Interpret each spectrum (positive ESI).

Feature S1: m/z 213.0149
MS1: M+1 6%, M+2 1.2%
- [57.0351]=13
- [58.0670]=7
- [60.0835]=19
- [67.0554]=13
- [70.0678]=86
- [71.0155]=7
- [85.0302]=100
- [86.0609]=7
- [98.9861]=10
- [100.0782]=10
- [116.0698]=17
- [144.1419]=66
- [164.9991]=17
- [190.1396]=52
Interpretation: No annotation. Retention 5.8 min.

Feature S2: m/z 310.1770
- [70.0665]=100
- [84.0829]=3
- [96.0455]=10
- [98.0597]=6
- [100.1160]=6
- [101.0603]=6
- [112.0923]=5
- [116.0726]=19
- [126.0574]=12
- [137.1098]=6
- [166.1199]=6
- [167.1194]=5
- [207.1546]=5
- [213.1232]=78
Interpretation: [M+H]+ of C15H23N3O4; probably Pro-Pro-Pro, O=C(O)C1CCCN1C(=O)C1CCCN1C(=O)C1CCCN1 or a near isomer. Class: Polypeptides. Estimated probability 0.76. Retention 5.8 min.
Annotated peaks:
213.1232 C10H17N2O3+
167.1194 C9H15N2O+
166.1199 C5H16N3O3+
137.1098 C8H13N2+
126.0574 C6H8NO2+
116.0726 C5H10NO2+
101.0603 C5H9O2+
98.0597 C5H8NO+
96.0455 C5H6NO+
70.0665 C4H8N+
Structure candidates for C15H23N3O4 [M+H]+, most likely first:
Pro-Pro-Pro, O=C(O)C1CCCN1C(=O)C1CCCN1C(=O)C1CCCN1: 0.76
not listed: 0.24

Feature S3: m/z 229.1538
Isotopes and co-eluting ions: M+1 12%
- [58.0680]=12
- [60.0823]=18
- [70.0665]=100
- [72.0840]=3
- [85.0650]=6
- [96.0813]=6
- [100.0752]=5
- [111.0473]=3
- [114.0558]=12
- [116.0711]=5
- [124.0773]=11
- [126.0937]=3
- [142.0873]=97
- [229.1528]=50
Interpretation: [M]+ of C11H21N2O3; a weak lead is Tmap, CC(C(=O)N1CCCC1C(=O)[O-])[N+](C)(C)C or something close to it. Class: Carboxylic acids and derivatives. Estimated probability 0.51. Retention 5.8 min.
Annotated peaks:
142.0873 C7H12NO2+
124.0773 C7H10NO+
116.0711 C5H10NO2+
114.0558 C5H8NO2+
100.0752 C5H10NO+
96.0813 C6H10N+
85.0650 C5H9O+
70.0665 C4H8N+
60.0823 C3H10N+
Structure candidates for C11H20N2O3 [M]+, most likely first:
Tmap, CC(C(=O)N1CCCC1C(=O)[O-])[N+](C)(C)C: 0.40
not listed: 0.60

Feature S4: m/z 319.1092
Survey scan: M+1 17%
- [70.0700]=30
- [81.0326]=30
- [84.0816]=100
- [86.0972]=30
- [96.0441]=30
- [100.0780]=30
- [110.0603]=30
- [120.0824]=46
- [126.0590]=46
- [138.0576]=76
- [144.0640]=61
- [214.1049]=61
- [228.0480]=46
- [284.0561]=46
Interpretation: Tentative composition C12H19N2O8+. Another ion of the same compound would help confirm this. Estimated probability 0.55. Retention 5.8 min.
Annotated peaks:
138.0576 C7H8NO2+
120.0824 C8H10N+
110.0603 C6H8NO+
100.0780 C5H10NO+
96.0441 C5H6NO+
86.0972 C5H12N+
84.0816 C5H10N+
81.0326 C5H5O+

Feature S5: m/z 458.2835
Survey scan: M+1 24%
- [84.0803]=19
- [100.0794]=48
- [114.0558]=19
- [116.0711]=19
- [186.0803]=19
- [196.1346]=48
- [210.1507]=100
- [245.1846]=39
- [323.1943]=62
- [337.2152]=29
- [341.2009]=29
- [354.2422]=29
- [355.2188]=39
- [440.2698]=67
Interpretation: Low-mass fragments fit 116.0711 C5H10NO2+, 84.0803 C5H10N+. Retention 5.8 min.

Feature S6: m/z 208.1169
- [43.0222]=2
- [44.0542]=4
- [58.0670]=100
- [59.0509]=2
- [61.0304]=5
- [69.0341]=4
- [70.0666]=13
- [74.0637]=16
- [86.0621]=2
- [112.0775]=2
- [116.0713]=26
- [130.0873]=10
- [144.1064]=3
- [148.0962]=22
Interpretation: Ion C8H18NO5+, likely [M+H]+ of C8H17NO5; structure open. Estimated probability 0.87. Retention 5.8 min.
Annotated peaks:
130.0873 C6H12NO2+
116.0713 C5H10NO2+
70.0666 C4H8N+
61.0304 C2H5O2+
58.0670 C3H8N+

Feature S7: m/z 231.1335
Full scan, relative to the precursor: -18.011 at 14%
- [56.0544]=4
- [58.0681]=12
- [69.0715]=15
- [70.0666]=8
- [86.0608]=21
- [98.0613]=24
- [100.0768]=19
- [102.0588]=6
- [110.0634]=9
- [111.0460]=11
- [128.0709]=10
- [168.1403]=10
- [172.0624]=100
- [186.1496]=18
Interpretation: Tentative composition C10H19N2O4+. Estimated probability 0.65. Retention 5.8 min.
Annotated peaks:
172.0624 C7H10NO4+
128.0709 C6H10NO2+
111.0460 C6H7O2+
100.0768 C5H10NO+
98.0613 C5H8NO+
86.0608 C4H8NO+
70.0666 C4H8N+
69.0715 C5H9+

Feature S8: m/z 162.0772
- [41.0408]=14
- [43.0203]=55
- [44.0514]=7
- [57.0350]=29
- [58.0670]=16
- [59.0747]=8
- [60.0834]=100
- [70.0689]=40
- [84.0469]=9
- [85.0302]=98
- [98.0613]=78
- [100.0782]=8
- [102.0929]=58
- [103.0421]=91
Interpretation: Low-mass fragments fit 85.0302 C4H5O2+, 58.0670 C3H8N+, 57.0350 C3H5O+, 44.0514 C2H6N+. Retention 5.9 min.

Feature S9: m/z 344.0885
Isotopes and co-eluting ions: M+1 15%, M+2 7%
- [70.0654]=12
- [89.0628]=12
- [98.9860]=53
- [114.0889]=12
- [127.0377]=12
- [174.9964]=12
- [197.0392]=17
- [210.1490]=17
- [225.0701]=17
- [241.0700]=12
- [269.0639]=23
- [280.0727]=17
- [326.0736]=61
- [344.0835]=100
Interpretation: Low-mass fragments fit 70.0654 C4H8N+. Retention 5.9 min.

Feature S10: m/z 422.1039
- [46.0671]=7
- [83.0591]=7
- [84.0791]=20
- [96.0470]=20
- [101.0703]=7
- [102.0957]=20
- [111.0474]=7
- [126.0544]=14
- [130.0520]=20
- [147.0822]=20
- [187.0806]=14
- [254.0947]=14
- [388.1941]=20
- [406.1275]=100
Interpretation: Low-mass fragments fit 101.0703 C4H9N2O+, 46.0671 C2H8N+. Retention 5.9 min.

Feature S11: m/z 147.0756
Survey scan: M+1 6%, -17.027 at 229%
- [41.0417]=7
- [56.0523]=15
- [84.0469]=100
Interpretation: Composition C5H11N2O3+; not identified further. This scan alone may not settle the call. Some main peaks are unassigned, so the spectrum may be mixed. Retention 5.9 min.

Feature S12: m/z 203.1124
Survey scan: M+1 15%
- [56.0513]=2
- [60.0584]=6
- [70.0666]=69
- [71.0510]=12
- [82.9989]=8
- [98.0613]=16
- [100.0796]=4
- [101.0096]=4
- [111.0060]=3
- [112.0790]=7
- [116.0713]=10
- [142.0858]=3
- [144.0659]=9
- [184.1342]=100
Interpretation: Tentative composition C7H15N4O3+. Class: Carboxylic acids and derivatives. Estimated probability 0.57. Retention 5.9 min.
Annotated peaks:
144.0659 C6H10NO3+
116.0713 C5H10NO2+
98.0613 C5H8NO+
71.0510 C4H7O+
70.0666 C4H8N+

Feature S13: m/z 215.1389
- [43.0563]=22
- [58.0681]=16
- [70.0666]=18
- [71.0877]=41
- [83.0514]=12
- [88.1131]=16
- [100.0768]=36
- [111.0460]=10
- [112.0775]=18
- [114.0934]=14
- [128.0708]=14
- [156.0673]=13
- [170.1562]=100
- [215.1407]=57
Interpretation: Tentative composition C10H19N2O3+. Retention 5.9 min.

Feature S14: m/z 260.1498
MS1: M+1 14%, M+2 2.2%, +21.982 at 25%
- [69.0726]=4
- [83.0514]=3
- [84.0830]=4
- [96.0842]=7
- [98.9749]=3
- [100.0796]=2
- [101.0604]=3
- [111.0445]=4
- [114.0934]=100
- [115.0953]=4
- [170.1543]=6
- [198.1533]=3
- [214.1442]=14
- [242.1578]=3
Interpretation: Tentative composition C12H22NO5+. Estimated probability 0.51. Retention 5.9 min.
Annotated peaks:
214.1442 C11H20NO3+
170.1543 C10H20NO+
114.0934 C6H12NO+

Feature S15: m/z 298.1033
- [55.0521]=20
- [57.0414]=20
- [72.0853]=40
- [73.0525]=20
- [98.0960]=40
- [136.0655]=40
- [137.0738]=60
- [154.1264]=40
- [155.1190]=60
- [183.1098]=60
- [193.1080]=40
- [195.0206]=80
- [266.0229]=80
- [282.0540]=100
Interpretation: Low-mass fragments fit 98.0960 C6H12N+. Retention 5.9 min.

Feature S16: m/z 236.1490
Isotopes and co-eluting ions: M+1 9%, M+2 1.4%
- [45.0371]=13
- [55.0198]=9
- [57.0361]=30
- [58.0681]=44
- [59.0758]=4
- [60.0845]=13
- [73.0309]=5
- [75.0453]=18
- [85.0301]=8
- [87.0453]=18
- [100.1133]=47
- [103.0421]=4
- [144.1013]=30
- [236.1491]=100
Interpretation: Low-mass fragments fit 100.1133 C6H14N+, 87.0453 C4H7O2+, 75.0453 C3H7O2+. Retention 5.9 min.

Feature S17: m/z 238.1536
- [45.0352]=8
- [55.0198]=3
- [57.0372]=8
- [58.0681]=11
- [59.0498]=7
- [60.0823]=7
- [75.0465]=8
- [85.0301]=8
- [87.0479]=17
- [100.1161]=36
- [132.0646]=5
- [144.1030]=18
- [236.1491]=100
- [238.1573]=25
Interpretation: Low-mass fragments fit 85.0301 C4H5O2+, 60.0823 C3H10N+, 59.0498 C3H7O+, 45.0352 C2H5O+. Retention 5.9 min.

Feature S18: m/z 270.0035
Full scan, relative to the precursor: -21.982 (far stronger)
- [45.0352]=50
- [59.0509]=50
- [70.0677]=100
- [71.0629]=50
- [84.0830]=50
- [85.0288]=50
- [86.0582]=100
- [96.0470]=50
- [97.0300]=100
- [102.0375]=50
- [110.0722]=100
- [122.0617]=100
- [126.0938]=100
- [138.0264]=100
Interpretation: Composition C8H9NNaO6S+; not identified further. Another ion of the same compound would help confirm this. Some main peaks are unassigned, so the spectrum may be mixed. Retention 5.9 min.

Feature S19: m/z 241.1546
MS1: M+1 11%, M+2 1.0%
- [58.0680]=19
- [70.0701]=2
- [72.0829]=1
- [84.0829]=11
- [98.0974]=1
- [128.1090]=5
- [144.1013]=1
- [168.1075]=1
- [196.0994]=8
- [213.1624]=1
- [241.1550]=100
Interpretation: Composition C12H21N2O3+; not identified further. Class: Carboxylic acids and derivatives. Estimated probability 1.00. Retention 5.9 min.
Annotated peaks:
241.1550 C12H21N2O3+ precursor
196.0994 C10H14NO3+
128.1090 C7H14NO+
98.0974 C6H12N+
84.0829 C5H10N+
Structure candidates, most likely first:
N,N-dimethyl-prolyl-proline, C[N+]1(C)CCCC1C(=O)N1CCCC1C(=O)O as [M]+: 0.30
CN(C)CCC=CC(=O)N1CCCC1C(=O)O as [M+H]+ (in silico): 0.03
not listed: 0.67

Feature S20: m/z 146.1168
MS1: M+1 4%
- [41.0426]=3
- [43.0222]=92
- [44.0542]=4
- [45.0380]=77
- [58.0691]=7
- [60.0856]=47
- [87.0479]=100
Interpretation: Tentative composition C7H16NO2+. This spectrum alone may not be enough to confirm it. Some main peaks are unassigned, so the spectrum may be mixed. Retention 5.9 min.

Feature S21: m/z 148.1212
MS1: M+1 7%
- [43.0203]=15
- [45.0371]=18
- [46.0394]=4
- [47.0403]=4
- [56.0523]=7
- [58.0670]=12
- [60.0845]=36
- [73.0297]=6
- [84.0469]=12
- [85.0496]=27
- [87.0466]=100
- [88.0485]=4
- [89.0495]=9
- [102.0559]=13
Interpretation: No confident match or formula. Retention 5.9 min.

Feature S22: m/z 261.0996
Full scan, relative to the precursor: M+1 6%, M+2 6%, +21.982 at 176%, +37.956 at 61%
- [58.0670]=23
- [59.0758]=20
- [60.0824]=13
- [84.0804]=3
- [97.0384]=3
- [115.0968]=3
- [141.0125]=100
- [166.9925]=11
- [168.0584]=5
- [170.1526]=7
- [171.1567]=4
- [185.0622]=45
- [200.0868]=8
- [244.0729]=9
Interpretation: Formula candidates: C9H17N4O3S+ (score 0.70, explains 59%). The first would be C9H16N4O3S as [M+H]+. If C9H17N4O3S+: assigned ions: 200.0868 C8H14N3OS+, 141.0125 C5H5N2OS+, 60.0824 C3H10N+, 58.0670 C3H8N+. Retention 5.9 min.

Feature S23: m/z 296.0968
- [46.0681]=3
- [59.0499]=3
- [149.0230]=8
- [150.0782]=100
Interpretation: Ion C11H14N5O5+, likely [M+H]+ of C11H13N5O5; structure open. Estimated probability 0.71. Retention 6.0 min.
Structure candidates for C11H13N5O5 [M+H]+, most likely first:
CNc1ncnc2c1ncn2C1OC(C(=O)O)C(O)C1O: 0.27
not listed: 0.73

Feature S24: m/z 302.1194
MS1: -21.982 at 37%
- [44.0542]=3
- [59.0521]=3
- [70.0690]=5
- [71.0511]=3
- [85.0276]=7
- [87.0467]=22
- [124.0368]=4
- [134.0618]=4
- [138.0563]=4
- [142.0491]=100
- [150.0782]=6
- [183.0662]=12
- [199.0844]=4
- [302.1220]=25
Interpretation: Formula candidates: C11H21NNaO7+ (score 0.23, explains 64%). Retention 6.0 min.

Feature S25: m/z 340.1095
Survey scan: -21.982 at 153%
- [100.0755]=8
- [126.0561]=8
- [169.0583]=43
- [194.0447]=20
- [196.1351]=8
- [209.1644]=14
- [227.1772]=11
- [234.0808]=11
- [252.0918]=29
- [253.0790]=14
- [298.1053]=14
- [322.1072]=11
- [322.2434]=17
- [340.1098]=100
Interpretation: No annotation. Retention 6.0 min.

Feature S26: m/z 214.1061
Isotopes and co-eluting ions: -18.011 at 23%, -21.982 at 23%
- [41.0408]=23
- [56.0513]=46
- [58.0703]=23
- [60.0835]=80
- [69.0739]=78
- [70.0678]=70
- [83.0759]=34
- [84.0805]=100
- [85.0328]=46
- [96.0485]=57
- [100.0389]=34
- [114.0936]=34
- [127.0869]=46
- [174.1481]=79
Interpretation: Tentative composition C8H17NNaO4+. Another ion of the same compound would help confirm this. Some main peaks are unassigned, so the spectrum may be mixed. Retention 6.0 min.

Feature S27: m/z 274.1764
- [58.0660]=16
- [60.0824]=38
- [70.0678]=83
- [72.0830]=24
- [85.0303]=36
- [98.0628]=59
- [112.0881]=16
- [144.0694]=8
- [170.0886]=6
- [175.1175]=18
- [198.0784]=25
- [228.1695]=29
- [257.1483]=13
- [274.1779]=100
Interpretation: Low-mass fragments fit 85.0303 C4H5O2+, 60.0824 C3H10N+, 58.0660 C3H8N+. Retention 6.0 min.

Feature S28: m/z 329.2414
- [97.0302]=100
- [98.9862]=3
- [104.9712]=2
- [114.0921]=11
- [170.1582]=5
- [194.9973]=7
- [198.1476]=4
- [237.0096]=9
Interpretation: Formula candidates: C17H33N2O4+ (score 0.40, explains 42%). The spectrum may be mixed. Retention 6.0 min.

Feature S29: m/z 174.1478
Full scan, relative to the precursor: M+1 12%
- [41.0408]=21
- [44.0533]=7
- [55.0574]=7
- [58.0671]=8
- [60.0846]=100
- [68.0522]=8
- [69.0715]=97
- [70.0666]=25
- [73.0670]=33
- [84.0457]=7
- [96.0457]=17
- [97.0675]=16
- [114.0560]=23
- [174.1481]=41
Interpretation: Tentative composition C9H20NO2+. Some main peaks are unassigned, so the spectrum may be mixed. Retention 6.0 min.

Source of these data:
Organism: Haliotis discus hannai
Instrument: ABI Sciex 5600 TripleTOF
Study design: Juvenile Pacific abalone were acclimated at 10 °C or 30 °C for 62 days, then exposed to acute 31 °C heat stress. Hepatopancreas metabolomes were compared before and after heat exposure to study metabolic adaptation to heat.
Material: hepatopancreas
Treatment: 31 °C acute heat for 3 hours
Method: positive ion mode, HILIC
Acclimation: 30 °C for 62 days
Sample metadata: heat exposure: group H exposure to 31°C for 3hours
Title: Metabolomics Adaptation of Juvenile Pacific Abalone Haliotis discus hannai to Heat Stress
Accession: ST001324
